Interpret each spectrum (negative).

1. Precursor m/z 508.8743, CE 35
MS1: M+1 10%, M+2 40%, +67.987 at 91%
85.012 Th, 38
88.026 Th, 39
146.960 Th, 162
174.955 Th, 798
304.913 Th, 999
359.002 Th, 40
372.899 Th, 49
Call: Reads as inorganic or metal-containing ion. Confidence 0.80. It comes off at 12.8 min.

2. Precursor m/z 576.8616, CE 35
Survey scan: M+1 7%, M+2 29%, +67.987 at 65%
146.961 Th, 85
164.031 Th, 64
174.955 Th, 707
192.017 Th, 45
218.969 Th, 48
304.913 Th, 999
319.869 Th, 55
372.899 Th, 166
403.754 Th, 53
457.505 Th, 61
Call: Reads as inorganic or metal-containing ion. Confidence 0.80. It comes off at 12.8 min.

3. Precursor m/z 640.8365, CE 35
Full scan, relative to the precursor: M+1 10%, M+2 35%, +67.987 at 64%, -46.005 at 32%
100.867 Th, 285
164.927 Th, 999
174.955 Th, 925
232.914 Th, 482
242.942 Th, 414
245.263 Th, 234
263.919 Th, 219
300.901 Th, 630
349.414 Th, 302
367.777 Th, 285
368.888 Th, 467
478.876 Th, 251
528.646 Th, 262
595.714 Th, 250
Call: Reads as inorganic or metal-containing ion. Confidence 0.80. It comes off at 12.8 min.

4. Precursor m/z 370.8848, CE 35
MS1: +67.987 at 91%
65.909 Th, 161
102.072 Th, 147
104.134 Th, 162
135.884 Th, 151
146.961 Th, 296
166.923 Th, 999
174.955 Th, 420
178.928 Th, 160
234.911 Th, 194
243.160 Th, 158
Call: Reads as inorganic or metal-containing ion. Confidence 0.80. It comes off at 12.8 min.

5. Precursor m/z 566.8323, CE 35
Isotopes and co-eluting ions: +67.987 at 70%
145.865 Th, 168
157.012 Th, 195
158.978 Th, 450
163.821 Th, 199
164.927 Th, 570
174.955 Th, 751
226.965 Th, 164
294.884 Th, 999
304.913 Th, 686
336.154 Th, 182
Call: Reads as inorganic or metal-containing ion. Confidence 0.80. It comes off at 12.8 min.

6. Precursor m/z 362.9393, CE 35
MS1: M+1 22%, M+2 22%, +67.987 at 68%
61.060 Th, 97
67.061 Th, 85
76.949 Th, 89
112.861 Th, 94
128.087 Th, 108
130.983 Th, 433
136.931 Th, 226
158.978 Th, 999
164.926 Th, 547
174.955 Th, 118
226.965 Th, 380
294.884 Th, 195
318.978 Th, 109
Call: Reads as inorganic or metal-containing ion. Confidence 0.80. It comes off at 12.8 min.

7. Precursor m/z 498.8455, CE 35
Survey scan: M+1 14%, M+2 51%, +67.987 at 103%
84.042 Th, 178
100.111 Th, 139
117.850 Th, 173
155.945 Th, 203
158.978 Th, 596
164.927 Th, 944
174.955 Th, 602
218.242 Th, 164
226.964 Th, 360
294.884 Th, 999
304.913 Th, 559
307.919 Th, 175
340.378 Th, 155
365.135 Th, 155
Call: Reads as inorganic or metal-containing ion. Confidence 0.80. It comes off at 12.8 min.

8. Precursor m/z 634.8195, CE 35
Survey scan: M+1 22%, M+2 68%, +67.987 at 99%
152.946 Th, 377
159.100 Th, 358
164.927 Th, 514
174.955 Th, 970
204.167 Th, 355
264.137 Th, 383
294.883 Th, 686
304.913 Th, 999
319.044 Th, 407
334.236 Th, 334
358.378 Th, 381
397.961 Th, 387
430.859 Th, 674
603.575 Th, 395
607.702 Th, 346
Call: Reads as inorganic or metal-containing ion. Confidence 0.65. It comes off at 12.8 min.

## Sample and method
Species: Homo sapiens
Acquired on: Obitrap ID-X Tribrid
Method: HILIC, negative ESI, metabolomics
Clinical group: deceased body donor
Material: tibial bone
Decomposition stage: Fresh
Time: 2-10 days (fresh, pre-placement)
Title: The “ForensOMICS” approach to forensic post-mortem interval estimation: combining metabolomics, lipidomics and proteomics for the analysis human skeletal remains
